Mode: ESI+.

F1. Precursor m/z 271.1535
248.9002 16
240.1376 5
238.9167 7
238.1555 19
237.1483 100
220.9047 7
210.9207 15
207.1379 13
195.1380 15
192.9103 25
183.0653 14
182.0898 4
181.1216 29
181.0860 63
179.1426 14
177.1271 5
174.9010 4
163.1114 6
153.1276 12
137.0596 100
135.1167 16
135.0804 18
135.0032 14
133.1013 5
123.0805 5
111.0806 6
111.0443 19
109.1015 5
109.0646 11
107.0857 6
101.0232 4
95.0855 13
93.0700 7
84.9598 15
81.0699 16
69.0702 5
Ion formula probably C14H23O5+. This ion alone may not settle the call. Confidence 0.73. Elutes at 4.2 min.
Annotated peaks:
- 207.1379 C13H19O2+ (CH2O2 + H2O lost)
- 195.1380 C12H19O2+ (C2H4O3 lost)
- 183.0653 C9H11O4+ (C5H12O lost)
- 181.1216 C11H17O2+ (C3H6O3 lost)
- 181.0860 C10H13O3+ (C4H10O2 lost)
- 179.1426 C12H19O+ (C2H4O4 lost)
- 177.1271 C12H17O+ (C2H6O4 lost)
- 163.1114 C11H15O+
- 153.1276 C10H17O+
- 137.0596 C8H9O2+
- 135.1167 C10H15+
- 135.0804 C9H11O+
- 133.1013 C10H13+
- 123.0805 C8H11O+
- 111.0806 C7H11O+
- 111.0443 C6H7O2+
- 109.1015 C8H13+
- 109.0646 C7H9O+
- 107.0857 C8H11+
- 95.0855 C7H11+
- 93.0700 C7H9+
- 81.0699 C6H9+
- 69.0702 C5H9+

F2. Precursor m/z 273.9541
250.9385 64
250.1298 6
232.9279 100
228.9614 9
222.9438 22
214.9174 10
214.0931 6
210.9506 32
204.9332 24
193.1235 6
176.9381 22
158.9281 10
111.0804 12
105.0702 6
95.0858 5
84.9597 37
Likely inorganic or metal-containing ion. Confidence 0.80. Elutes at 4.3 min.

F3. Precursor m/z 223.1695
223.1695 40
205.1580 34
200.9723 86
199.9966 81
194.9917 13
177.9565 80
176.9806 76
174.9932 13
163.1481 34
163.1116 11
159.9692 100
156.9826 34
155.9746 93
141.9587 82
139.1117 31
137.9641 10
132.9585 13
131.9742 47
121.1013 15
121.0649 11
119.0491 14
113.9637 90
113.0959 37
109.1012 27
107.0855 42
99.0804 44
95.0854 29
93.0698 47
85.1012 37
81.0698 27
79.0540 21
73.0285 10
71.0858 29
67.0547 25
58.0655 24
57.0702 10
Composition C14H23O2+; not identified further. This scan alone may not settle the call. Much of the strong signal is not assigned to this ion. Elutes at 4.3 min.

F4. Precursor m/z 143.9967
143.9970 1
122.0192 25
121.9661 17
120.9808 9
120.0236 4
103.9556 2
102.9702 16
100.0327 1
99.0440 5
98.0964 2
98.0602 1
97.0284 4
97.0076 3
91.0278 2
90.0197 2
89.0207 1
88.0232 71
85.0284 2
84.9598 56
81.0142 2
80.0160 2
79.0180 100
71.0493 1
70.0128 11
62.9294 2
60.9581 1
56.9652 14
Likely inorganic or metal-containing ion. This scan alone may not settle the call. Confidence 0.78. Elutes at 4.2 min.

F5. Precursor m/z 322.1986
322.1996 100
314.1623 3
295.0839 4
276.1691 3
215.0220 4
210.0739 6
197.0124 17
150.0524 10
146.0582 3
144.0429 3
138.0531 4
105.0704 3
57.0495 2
Likely formula C16H29NO4 ([M+Na]+, ion C16H29NNaO4+). Class: Carboxylic acids and derivatives. This scan alone may not settle the call. Confidence 0.71. Elutes at 4.3 min.
Annotated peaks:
- 322.1996 C16H29NNaO4+ precursor
- 210.0739 C8H13NNaO4+
- 150.0524 C6H9NNaO2+
- 146.0582 C7H9NNaO+
- 138.0531 C5H9NNaO2+
- 105.0704 C8H9+

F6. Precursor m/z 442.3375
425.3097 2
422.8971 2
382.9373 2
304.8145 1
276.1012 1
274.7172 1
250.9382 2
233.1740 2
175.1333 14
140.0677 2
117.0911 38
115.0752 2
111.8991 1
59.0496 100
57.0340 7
Likely PPG (7), CC(O)COC(C)COC(C)COC(C)COC(C)COC(C)COC(C)CO (C21H44O8, [M+NH4]+). Class: Organooxygen compounds. Confidence 0.85. Elutes at 4.3 min.
Candidates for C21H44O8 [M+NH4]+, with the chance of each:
- 85% PPG (7), CC(O)COC(C)COC(C)COC(C)COC(C)COC(C)COC(C)CO
- 3% CC(O)COCC(C)OCC(C)OCC(C)OCC(C)OCC(C)OCC(C)O
- 12% something else
Annotated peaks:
- 175.1333 C9H19O3+
- 117.0911 C6H13O2+
- 59.0496 C3H7O+
- 57.0340 C3H5O+

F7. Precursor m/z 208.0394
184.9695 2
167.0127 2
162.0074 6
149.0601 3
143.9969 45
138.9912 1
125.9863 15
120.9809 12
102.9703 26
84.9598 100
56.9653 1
Probably not a sample metabolite as such: calcium adduct ion, CaC7H10N3O2+. Confidence 0.80. Elutes at 4.3 min.

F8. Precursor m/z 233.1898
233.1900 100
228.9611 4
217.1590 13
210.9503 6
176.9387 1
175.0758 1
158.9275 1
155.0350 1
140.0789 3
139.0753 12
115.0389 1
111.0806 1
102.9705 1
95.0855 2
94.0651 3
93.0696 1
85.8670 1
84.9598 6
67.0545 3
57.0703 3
Composition C16H25O+; not identified further. This ion alone may not settle the call. Elutes at 4.3 min.

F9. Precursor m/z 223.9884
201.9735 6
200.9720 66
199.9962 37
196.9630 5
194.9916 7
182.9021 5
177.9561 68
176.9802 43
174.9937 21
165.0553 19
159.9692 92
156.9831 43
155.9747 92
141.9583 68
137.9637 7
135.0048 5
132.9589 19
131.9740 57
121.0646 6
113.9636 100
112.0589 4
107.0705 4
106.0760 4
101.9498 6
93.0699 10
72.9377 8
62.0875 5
Likely inorganic or metal-containing ion. Confidence 0.80. Elutes at 4.3 min.

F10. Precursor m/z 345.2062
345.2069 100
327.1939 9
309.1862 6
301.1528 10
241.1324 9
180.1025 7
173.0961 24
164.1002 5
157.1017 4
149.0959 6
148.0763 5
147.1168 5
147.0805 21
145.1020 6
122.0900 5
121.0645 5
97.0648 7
Likely formula C21H28O4 ([M+H]+, ion C21H29O4+). Class: Steroids and steroid derivatives. Confidence 0.80. Elutes at 4.2 min.
Candidates, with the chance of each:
- 22% Deprodone, CC(=O)C1(O)CCC2C3CCC4=CC(=O)C=CC4(C)C3C(O)CC21C as [M+H]+
- 7% CC1CC2C3CCC4=CC(=O)C=CC4(C)C3C(O)CC2(C)C1C(=O)O as [M+H]+
- 7% CC12C=CC(=O)C=C1CCC1C2CCC2(C)C1CCC2(O)C(=O)CO as [M+H]+
- 5% 20beta-Dihydroprednisolone, CC12C=CC(=O)C=C1CCC1C2C(O)CC2(C)C1CCC2(O)C(O)CO as [M+H-H2O]+
- 5% CC1(O)OCC23CC(O)C4C(CCC5=CC(=O)C=CC54C)C2CCC13 as [M+H]+
- 54% something else
Annotated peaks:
- 345.2069 C21H29O4+ precursor
- 327.1939 C21H27O3+ (H2O lost)
- 309.1862 C21H25O2+ (2 H2O lost)
- 173.0961 C12H13O+
- 157.1017 C12H13+
- 149.0959 C10H13O+
- 147.1168 C11H15+
- 147.0805 C10H11O+
- 145.1020 C11H13+
- 121.0645 C8H9O+
- 97.0648 C6H9O+

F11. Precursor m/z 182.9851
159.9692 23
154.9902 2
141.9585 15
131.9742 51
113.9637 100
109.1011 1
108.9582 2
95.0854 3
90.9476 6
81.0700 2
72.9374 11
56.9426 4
Likely inorganic or metal-containing ion. Confidence 0.80. Elutes at 4.2 min.

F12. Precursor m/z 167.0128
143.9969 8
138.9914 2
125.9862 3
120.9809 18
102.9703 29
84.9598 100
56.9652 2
Likely inorganic or metal-containing ion. Confidence 0.80. Elutes at 4.3 min.

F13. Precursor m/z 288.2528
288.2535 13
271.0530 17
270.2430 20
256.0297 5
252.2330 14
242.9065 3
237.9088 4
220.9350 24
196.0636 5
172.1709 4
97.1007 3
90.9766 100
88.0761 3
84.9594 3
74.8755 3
Composition C16H34NO3+; not identified further. This scan alone may not settle the call. Much of the strong signal is not assigned to this ion. Elutes at 4.2 min.

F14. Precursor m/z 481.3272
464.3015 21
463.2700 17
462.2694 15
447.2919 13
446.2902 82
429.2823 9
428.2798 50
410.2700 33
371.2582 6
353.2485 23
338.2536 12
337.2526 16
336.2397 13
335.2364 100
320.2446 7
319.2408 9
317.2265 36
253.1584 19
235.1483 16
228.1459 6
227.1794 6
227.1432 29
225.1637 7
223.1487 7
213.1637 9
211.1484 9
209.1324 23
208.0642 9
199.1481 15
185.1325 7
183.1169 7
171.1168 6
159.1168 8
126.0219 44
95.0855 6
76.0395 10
Ion formula probably C26H45N2O6+. Class: Steroids and steroid derivatives. Confidence 0.69. Elutes at 4.2 min.
Annotated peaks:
- 464.3015 C26H42NO6+ (NH3 lost)
- 446.2902 C26H40NO5+ (H2O + NH3 lost)
- 428.2798 C26H38NO4+ (2 H2O + NH3 lost)
- 410.2700 C26H36NO3+ (H9NO3 lost)
- 371.2582 C24H35O3+
- 353.2485 C24H33O2+
- 338.2536 C16H36NO6+
- 337.2526 C24H33O+
- 335.2364 C24H31O+
- 320.2446 C16H34NO5+
- 319.2408 C24H31+
- 317.2265 C24H29+
- 253.1584 C18H21O+
- 235.1483 C18H19+
- 227.1794 C17H23+
- 227.1432 C16H19O+
- 225.1637 C17H21+
- 223.1487 C17H19+
- 213.1637 C16H21+
- 211.1484 C16H19+
- 209.1324 C16H17+
- 199.1481 C15H19+
- 185.1325 C14H17+
- 183.1169 C14H15+
- 171.1168 C13H15+
- 159.1168 C12H15+
- 95.0855 C7H11+
- 76.0395 C2H6NO2+

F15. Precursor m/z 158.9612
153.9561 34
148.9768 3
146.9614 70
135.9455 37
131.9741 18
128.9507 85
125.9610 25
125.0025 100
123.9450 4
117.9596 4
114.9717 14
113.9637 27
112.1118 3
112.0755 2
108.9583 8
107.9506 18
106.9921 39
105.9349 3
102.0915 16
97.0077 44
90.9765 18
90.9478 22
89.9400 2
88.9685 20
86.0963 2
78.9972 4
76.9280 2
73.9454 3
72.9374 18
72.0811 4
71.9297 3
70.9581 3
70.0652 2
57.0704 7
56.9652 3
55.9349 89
Likely inorganic or metal-containing ion. Confidence 0.80. Elutes at 4.3 min.
